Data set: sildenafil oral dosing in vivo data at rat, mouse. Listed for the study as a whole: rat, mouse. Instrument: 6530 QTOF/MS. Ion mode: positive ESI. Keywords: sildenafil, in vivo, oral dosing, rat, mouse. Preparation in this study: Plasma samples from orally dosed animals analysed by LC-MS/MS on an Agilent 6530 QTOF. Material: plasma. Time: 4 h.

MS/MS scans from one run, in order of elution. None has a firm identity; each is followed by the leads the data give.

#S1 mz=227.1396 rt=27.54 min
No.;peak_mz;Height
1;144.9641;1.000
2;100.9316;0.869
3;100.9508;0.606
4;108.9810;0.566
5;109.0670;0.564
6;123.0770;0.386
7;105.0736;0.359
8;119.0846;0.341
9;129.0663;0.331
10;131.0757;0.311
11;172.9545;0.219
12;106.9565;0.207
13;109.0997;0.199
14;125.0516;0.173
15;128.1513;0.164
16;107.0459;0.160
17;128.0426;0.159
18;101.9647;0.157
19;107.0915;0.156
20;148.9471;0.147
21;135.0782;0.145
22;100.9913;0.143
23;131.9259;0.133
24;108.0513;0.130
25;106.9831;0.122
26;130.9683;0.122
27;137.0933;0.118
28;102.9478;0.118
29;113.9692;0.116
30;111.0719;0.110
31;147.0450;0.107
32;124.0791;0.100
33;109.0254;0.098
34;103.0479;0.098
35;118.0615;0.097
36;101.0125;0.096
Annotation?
Ion formula probably C11H19N2O3+. This ion alone may not settle the call. Much of the strong signal is not assigned to this ion.

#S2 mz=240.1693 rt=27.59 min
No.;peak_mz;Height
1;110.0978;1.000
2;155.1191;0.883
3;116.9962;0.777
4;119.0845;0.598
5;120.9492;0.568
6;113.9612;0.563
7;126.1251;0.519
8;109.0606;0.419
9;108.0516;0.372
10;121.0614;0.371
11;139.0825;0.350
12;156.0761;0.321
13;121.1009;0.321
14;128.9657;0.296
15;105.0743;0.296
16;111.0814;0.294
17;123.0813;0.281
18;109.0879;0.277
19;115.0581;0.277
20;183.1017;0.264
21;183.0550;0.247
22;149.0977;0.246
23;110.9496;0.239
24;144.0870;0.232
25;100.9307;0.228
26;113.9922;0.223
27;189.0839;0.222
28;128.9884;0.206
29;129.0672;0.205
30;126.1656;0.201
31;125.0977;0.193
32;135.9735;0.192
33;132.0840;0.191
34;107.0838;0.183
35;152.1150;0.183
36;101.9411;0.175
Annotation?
By mass alone: 121.1009 C9H13+. No formula scored well. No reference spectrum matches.

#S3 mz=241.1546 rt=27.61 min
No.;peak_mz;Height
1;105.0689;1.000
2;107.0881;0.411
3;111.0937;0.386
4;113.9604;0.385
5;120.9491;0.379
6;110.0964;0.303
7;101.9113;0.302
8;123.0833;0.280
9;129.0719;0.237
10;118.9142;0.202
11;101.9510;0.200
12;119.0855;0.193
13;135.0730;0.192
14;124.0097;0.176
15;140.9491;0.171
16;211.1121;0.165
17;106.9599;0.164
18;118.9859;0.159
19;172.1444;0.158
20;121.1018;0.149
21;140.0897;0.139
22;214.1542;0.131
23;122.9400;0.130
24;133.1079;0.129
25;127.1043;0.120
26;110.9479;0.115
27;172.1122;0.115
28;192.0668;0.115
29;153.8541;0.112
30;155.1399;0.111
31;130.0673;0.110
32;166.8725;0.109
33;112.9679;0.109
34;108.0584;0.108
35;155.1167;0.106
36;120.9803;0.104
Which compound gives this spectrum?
Ion formula probably C12H21N2O3+. Much of the strong signal is not assigned to this ion.

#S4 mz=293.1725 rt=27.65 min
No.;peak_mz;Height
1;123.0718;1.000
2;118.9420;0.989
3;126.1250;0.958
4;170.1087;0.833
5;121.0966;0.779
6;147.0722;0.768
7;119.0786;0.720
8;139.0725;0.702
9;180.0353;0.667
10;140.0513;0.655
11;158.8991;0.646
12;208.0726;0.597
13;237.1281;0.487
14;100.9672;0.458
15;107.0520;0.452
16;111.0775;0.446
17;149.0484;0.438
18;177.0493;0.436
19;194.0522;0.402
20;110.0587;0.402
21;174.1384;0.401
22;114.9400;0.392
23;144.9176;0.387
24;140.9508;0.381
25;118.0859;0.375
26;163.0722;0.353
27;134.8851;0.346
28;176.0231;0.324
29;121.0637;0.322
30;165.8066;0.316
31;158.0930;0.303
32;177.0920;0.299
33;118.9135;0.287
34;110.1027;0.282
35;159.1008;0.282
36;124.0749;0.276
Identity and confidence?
By mass alone: 121.0966 C4H13N2O2+, 118.0859 C5H12NO2+. No formula scored well. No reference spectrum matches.

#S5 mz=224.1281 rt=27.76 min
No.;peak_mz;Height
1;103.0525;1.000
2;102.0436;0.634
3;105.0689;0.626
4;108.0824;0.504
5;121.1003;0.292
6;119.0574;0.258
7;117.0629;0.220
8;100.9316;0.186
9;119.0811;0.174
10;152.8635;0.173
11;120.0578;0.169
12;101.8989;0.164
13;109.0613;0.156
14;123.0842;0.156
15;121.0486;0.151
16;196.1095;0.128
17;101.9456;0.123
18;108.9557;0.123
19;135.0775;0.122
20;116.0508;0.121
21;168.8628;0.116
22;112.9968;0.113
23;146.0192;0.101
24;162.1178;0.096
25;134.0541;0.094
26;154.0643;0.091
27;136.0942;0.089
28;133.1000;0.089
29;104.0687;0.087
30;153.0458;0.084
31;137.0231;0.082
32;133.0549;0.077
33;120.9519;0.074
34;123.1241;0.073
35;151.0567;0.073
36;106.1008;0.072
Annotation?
Ion formula probably C12H18NO3+. Much of the strong signal is not assigned to this ion.

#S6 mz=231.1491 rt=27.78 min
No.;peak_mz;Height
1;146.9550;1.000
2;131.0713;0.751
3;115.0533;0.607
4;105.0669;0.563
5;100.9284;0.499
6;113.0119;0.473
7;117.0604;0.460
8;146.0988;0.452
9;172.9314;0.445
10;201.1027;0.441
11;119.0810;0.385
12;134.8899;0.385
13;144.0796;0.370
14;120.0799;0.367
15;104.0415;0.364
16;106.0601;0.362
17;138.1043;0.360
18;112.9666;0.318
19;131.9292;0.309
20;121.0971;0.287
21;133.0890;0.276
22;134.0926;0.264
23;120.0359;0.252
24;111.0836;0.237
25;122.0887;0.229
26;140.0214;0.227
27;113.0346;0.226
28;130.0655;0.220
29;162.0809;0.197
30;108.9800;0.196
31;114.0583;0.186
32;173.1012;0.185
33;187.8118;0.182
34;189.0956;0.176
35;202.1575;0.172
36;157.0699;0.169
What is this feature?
Ion formula probably C14H19N2O+. Much of the strong signal is not assigned to this ion.

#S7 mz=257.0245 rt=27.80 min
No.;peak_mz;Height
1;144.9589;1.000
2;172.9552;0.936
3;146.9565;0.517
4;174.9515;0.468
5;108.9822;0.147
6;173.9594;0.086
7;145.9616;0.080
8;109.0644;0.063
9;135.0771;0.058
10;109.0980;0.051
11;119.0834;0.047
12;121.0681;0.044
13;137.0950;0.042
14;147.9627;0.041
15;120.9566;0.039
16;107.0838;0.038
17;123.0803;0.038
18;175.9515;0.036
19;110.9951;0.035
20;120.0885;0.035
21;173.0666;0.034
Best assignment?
Reads as inorganic or metal-containing ion.

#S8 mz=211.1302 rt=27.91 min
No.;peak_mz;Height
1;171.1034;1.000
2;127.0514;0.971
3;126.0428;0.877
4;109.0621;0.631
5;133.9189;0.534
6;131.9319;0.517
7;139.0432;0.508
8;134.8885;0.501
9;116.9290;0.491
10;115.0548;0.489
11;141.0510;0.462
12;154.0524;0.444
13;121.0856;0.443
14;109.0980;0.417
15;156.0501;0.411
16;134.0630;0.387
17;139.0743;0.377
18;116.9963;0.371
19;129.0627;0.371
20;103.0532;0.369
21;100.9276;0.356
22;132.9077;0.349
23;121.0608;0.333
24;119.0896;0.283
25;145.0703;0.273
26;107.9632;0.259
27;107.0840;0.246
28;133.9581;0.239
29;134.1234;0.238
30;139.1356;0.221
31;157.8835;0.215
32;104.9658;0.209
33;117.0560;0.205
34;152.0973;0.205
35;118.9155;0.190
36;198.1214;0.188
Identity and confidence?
By mass alone: 121.0856 C5H13O3+. No formula scored well. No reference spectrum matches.

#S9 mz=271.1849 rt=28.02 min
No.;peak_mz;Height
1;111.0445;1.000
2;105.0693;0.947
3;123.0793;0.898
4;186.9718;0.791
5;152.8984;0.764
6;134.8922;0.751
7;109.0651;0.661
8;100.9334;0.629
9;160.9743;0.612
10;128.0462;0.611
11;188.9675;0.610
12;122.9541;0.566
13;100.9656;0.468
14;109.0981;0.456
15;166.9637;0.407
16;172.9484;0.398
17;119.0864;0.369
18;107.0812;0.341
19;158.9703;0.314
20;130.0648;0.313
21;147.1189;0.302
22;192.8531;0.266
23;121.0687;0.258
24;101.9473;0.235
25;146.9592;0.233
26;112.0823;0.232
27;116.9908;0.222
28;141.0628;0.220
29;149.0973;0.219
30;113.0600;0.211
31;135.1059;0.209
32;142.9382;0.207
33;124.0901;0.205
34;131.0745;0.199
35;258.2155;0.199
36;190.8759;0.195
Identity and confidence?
By mass alone: 107.0812 C3H11N2O2+. No formula scored well. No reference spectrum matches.

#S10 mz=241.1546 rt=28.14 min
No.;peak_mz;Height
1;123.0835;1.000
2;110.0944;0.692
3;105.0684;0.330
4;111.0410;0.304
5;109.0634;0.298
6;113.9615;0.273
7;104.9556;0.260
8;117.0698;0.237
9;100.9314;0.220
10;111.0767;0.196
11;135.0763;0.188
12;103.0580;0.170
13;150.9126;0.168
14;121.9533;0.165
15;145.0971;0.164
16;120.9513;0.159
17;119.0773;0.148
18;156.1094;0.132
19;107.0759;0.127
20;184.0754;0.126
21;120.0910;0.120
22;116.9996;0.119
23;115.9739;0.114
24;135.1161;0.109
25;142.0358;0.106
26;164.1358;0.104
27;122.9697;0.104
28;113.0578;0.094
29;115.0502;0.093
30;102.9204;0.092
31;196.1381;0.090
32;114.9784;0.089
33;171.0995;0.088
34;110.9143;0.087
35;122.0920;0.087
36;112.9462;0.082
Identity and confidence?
Ion formula probably C12H21N2O3+. Much of the strong signal is not assigned to this ion.

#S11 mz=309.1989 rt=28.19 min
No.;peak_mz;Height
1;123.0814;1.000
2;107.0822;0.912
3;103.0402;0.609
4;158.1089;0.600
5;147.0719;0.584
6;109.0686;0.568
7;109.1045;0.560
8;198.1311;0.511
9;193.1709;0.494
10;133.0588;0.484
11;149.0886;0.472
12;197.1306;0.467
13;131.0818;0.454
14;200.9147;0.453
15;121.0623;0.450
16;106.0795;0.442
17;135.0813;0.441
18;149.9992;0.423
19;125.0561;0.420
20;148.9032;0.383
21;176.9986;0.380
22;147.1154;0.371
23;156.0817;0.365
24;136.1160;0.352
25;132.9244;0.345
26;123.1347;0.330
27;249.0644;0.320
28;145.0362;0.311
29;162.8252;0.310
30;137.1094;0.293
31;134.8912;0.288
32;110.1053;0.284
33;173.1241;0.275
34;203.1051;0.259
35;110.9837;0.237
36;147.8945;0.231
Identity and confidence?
By mass alone: 156.0817 C11H10N+, 135.0813 C9H11O+. No formula scored well. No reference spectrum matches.

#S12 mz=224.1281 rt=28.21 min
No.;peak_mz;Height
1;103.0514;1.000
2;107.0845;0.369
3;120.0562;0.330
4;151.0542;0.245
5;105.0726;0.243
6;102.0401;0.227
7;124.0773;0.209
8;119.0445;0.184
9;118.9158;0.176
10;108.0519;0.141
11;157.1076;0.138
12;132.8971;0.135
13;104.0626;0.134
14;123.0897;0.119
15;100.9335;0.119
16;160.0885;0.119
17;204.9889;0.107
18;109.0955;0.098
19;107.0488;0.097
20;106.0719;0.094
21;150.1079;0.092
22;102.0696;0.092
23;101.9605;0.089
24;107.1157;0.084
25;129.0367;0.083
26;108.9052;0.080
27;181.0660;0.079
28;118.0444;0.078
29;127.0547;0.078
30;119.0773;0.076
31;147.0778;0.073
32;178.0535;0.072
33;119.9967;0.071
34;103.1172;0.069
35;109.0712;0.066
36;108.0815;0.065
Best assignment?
Ion formula probably C12H18NO3+. Much of the strong signal is not assigned to this ion.

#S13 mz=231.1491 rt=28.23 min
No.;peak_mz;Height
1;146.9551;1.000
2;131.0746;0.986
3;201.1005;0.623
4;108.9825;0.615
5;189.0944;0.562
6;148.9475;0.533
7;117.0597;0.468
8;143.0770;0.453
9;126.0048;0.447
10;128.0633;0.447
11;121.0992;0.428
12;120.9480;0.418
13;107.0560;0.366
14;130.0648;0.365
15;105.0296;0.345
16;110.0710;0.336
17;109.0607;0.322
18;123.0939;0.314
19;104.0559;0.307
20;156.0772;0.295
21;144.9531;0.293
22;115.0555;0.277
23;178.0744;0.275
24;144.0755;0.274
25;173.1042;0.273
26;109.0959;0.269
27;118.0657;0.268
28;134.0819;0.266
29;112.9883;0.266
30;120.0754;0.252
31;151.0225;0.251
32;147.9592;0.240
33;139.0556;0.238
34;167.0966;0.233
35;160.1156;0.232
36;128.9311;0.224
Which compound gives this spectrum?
Ion formula probably C14H19N2O+. Much of the strong signal is not assigned to this ion.

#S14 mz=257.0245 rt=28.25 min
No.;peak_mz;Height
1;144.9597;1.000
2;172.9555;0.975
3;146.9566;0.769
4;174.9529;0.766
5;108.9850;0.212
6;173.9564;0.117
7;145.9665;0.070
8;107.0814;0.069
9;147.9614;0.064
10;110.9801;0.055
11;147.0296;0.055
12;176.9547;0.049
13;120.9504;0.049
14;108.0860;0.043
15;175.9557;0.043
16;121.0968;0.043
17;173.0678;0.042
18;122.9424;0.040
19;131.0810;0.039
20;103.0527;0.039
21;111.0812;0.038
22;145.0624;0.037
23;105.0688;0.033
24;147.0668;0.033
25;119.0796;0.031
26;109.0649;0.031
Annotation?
Reads as inorganic or metal-containing ion.

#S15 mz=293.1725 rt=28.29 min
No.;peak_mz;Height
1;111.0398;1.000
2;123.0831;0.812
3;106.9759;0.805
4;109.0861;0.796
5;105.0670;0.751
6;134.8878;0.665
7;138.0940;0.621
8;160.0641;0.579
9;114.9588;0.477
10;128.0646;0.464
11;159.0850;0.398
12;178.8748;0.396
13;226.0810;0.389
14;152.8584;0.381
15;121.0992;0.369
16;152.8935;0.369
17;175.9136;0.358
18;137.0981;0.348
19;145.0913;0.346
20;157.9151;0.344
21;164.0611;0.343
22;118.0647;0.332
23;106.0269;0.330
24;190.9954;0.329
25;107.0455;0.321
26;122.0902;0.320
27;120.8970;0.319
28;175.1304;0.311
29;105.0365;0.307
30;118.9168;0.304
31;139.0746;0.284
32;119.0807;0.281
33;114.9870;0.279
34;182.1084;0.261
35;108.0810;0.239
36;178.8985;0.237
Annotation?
By mass alone: 119.0807 C4H11N2O2+, 118.0647 C8H8N+, 108.0810 C7H10N+. No formula scored well. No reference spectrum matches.

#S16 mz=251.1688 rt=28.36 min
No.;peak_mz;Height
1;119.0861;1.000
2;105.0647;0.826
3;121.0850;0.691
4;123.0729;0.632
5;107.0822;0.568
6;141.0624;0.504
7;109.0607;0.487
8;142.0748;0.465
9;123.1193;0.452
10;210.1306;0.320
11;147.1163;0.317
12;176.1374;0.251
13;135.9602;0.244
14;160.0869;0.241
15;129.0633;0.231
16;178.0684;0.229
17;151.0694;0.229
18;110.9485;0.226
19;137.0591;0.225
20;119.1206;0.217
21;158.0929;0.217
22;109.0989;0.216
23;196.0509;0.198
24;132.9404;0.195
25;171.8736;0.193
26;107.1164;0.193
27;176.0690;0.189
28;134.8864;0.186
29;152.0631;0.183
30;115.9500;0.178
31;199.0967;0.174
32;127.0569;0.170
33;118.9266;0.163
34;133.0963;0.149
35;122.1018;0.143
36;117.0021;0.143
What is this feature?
Losses from the precursor: C2H5NO2 to 176.1374. By mass alone: 133.0963 C5H13N2O2+, 105.0647 C3H9N2O2+. No formula scored well. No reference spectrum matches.
